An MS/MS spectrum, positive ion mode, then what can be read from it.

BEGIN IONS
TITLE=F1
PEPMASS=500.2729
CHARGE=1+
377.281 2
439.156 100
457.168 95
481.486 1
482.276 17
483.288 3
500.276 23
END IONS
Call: Composition C23H44NNaO7P+; not identified further. A better scan would help confirm this. Much of the strong signal is not assigned to this ion. Observed at 420 s.

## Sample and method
Source: Homo sapiens
MS platform: LTQ Velos ETD
Preparation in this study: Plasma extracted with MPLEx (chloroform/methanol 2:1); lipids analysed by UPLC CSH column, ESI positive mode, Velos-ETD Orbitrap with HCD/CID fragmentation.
Method: LC-MS/MS lipidomics, positive mode
Material: blood plasma
Clinical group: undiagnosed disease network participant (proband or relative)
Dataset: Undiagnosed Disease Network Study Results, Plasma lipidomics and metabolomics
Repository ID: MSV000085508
